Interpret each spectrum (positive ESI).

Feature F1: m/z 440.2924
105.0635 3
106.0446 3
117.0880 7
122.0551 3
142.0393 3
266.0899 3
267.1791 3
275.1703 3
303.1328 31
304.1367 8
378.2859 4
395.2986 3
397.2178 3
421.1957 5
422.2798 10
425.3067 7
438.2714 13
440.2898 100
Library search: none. Formula: undetermined. Precursor loses H2O to 422.2798. Fragments with one fitting formula: 105.0635 C3H9N2O2+. Retention 14.6 min.

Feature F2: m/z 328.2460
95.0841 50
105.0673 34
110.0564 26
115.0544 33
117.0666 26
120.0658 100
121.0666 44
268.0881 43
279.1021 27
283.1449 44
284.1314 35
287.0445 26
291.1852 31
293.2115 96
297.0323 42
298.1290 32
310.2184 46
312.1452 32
Best ion formula, uncertain: C18H34NO4+. Much of the strong signal is not assigned to this ion. Retention 14.9 min.

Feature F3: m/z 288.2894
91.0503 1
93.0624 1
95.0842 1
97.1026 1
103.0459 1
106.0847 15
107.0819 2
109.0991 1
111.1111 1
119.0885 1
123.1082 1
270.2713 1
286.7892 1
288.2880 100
Best ion formula, uncertain: C17H38NO2+. Confidence 0.79. Retention 15.2 min.
Possible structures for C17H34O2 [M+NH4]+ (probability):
  Methyl hexadecanoate, CCCCCCCCCCCCCCCC(=O)OC, p=30%
  FA 17:0, CCCCCCCCCCCCCCCCC(=O)O, p=4%
  none of these, p=66%
Annotated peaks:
  95.0842 = C7H11+
  106.0847 = C4H12NO2+
  109.0991 = C8H13+
  288.2880 = precursor

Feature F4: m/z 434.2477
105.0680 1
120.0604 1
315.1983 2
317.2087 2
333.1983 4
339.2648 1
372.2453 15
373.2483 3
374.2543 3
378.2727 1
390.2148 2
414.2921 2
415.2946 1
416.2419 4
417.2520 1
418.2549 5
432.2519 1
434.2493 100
The ion is C22H37NNaO6+. This ion alone may not settle the call. Retention 15.3 min.

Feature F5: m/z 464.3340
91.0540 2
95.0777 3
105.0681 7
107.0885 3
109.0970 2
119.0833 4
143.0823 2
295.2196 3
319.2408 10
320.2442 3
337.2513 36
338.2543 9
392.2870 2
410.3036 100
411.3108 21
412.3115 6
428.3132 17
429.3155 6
Ion C27H46NO5+, likely [M+H]+ of C27H45NO5; structure open. Likely class: Steroids and steroid derivatives. Confidence 0.85. Retention 15.3 min.
Possible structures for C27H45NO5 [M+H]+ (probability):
  CC(=O)CNC(=O)CCC(C)C1CCC2C3C(O)CC4CC(O)CCC4(C)C3CC(O)C12C, p=18%
  none of these, p=82%
Annotated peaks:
  105.0681 = C8H9+
  319.2408 = C24H31+
  337.2513 = C24H33O+
  410.3036 = C27H40NO2+ (loss of 3 H2O)
  411.3108 = C24H43O5+ (loss of C3H3N)
  428.3132 = C27H42NO3+ (loss of 2 H2O)

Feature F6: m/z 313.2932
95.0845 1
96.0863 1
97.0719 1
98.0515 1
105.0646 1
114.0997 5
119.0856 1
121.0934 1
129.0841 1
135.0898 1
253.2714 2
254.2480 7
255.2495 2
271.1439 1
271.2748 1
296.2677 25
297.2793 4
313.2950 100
Ion C17H37N4O+, likely [M+H]+ of C17H36N4O; structure open. Confidence 0.81. Retention 15.5 min.
Possible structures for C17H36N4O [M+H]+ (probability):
  1-(4-aminobutyl)guanidine dodecanoic acid, CCCCCCCCCCCC(=O)NCCCCN=C(N)N, p=18%
  none of these, p=82%
Annotated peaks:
  254.2480 = C16H32NO+ (loss of CH5N3)
  296.2677 = C17H34N3O+ (loss of NH3)
  313.2950 = precursor

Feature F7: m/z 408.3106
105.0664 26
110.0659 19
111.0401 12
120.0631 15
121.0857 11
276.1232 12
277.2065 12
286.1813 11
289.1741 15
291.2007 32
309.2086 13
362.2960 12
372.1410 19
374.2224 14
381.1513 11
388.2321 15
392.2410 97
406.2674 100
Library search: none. Formula: undetermined. Fragments with one fitting formula: 120.0631 C4H10NO3+. Retention 15.7 min.

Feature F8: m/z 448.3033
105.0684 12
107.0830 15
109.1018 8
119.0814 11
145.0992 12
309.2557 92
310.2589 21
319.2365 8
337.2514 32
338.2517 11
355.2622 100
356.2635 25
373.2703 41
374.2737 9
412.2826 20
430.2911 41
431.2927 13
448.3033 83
Ion C26H42NO5+, likely [M+H]+ of C26H41NO5; structure open. Likely class: Steroids and steroid derivatives. Confidence 0.85. Retention 15.8 min.
Possible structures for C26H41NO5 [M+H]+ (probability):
  CC(CCC(=O)NCC(=O)O)C1CCC2C3CCC4CC(O)CCC4(C)C3CC(=O)C12C (in silico), p=16%
  none of these, p=84%
Annotated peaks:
  105.0684 = C8H9+
  109.1018 = C8H13+
  145.0992 = C11H13+
  309.2557 = C23H33+
  337.2514 = C24H33O+
  355.2622 = C24H35O2+ (loss of C2H7NO3)
  373.2703 = C24H37O3+ (loss of C2H5NO2)
  412.2826 = C26H38NO3+ (loss of 2 H2O)
  430.2911 = C26H40NO4+ (loss of H2O)
  448.3033 = precursor

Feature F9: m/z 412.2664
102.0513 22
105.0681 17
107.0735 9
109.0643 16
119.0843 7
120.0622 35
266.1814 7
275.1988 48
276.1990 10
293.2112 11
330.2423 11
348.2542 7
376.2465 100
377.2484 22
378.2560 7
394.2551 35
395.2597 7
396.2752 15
Best ion formula, uncertain: C22H38NO6+. Confidence 0.70. Retention 16.3 min.
Annotated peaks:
  105.0681 = C8H9+
  109.0643 = C7H9O+
  119.0843 = C9H11+
  275.1988 = C18H27O2+
  293.2112 = C18H29O3+
  330.2423 = C21H32NO2+ (loss of CH6O4)
  348.2542 = C21H34NO3+ (loss of CH2O2 + H2O)
  376.2465 = C22H34NO4+ (loss of 2 H2O)
  394.2551 = C22H36NO5+ (loss of H2O)

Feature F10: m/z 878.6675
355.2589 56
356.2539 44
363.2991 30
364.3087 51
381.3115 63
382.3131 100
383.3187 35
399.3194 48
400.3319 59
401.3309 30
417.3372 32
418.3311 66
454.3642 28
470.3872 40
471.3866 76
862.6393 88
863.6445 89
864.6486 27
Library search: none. Formula: undetermined. Retention 16.6 min.

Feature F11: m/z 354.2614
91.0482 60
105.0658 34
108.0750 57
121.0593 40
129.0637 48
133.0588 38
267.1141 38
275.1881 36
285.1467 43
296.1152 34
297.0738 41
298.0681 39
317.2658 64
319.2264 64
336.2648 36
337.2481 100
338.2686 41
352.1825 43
Best ion formula, uncertain: C20H36NO4+. Much of the strong signal is not assigned to this ion. Retention 17.0 min.

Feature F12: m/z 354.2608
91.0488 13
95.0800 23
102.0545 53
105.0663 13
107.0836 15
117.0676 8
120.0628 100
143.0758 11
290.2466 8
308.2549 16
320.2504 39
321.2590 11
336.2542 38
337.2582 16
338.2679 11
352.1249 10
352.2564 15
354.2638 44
Ion C20H36NO4+, likely [M+H]+ of C20H35NO4; structure open. Much of the strong signal is not assigned to this ion. Retention 17.2 min.

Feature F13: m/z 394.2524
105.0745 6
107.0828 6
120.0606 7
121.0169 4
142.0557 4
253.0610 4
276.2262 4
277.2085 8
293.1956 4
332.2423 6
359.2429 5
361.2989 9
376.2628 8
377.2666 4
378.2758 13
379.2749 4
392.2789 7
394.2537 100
Best ion formula, uncertain: C20H37NNaO5+. This ion alone may not settle the call. Retention 17.2 min.

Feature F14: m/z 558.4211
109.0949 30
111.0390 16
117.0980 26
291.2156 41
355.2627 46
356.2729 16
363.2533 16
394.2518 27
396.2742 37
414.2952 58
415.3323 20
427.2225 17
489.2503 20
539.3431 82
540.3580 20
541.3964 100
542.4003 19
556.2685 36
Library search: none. Formula: undetermined. Precursor loses NH3 to 541.3964. Retention 17.3 min.

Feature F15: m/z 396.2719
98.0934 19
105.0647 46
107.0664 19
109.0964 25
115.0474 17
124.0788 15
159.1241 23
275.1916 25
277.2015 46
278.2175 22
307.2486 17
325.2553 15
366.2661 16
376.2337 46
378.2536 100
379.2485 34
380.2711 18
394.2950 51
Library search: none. Formula: undetermined. Precursor loses NH3 to 379.2485. Retention 17.3 min.

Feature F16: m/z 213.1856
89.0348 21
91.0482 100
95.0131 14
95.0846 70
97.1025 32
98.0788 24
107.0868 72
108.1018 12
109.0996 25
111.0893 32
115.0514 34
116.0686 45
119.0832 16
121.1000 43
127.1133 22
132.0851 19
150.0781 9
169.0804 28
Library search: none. Formula: undetermined. Fragments with one fitting formula: 97.1025 C7H13+. Retention 17.4 min.

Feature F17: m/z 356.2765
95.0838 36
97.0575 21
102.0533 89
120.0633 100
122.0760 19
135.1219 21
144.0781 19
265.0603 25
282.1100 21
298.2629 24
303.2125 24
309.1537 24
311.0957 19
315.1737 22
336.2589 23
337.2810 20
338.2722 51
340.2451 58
Best ion formula, uncertain: C20H38NO4+. Retention 17.6 min.

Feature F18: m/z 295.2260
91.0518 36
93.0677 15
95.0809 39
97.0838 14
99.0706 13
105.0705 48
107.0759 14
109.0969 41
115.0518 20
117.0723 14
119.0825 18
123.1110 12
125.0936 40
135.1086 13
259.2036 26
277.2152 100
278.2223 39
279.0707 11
The ion is C18H31O3+. Much of the strong signal is not assigned to this ion. Retention 17.8 min.

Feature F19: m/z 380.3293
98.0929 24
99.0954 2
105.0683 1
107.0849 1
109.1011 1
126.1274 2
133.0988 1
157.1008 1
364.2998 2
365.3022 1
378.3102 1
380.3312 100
The ion is C27H42N+. Retention 18.4 min.

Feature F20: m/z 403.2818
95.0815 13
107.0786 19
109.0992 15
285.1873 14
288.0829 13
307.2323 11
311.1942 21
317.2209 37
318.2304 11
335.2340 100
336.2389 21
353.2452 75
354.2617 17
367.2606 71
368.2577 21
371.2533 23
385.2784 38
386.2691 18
Best ion formula, uncertain: C25H39O4+. Likely class: Steroids and steroid derivatives. Confidence 0.84. Retention 18.7 min.
Annotated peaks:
  109.0992 = C8H13+
  335.2340 = C24H31O+ (loss of CH8O3)
  353.2452 = C24H33O2+ (loss of CH6O2)
  367.2606 = C25H35O2+ (loss of 2 H2O)
  371.2533 = C24H35O3+ (loss of CH4O)

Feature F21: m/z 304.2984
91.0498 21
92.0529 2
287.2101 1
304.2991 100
Best ion formula, uncertain: C21H38N+. Retention 18.7 min.

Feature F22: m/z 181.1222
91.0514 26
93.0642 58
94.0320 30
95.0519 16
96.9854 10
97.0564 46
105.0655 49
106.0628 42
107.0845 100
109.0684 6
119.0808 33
[M+H]+ of C11H16O2; best candidate, uncertain: Dihydroactinidiolide, CC1(C)CCCC2(C)OC(=O)C=C12. Much of the strong signal is not assigned to this ion. Retention 19.1 min.

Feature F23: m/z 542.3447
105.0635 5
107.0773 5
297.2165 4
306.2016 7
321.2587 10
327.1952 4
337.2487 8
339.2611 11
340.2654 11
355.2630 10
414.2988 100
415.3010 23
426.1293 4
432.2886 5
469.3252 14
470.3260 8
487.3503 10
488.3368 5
Best ion formula, uncertain: C32H48NO6+. Confidence 0.58. Retention 19.3 min.
Annotated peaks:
  297.2165 = C21H29O+
  327.1952 = C21H27O3+
  337.2487 = C24H33O+
  340.2654 = C23H34NO+
  355.2630 = C24H35O2+
  414.2988 = C26H40NO3+
  432.2886 = C29H38NO2+
  469.3252 = C30H45O4+ (loss of C2H3NO2)
  470.3260 = C29H44NO4+ (loss of C3H4O2)
  488.3368 = C29H46NO5+ (loss of C3H2O)

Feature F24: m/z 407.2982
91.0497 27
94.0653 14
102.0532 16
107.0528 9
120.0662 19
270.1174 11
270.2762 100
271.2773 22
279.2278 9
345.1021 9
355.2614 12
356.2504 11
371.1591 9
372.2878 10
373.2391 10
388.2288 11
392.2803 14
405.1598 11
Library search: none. Tentative formulas, best first: C22H39N4O3+ 0.10. Fragments with one fitting formula: 102.0532 C4H8NO2+, 94.0653 C6H8N+. Retention 19.3 min.

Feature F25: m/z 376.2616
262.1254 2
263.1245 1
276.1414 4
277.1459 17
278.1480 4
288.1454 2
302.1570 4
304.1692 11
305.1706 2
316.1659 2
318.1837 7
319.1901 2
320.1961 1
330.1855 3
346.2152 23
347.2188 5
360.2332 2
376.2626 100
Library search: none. Tentative formulas, best first: C26H34NO+ 0.80. Top candidate: [M+H]+ of C26H33NO. Under C26H34NO+: assigned ions: 360.2332 C25H30NO+, 346.2152 C24H28NO+, 320.1961 C22H26NO+, 318.1837 C22H24NO+, 304.1692 C21H22NO+. Retention 19.4 min.

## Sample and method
Organism: Bacillus axarquiensis
Instrument: micrOTOF-Q II
Sample metadata: material: bacterial culture extract; method: C18 reverse phase, ESI positive, micrOTOF-Q II; insecticidal activity class: C; extract: ethyl acetate; medium: A1 liquid medium
Title: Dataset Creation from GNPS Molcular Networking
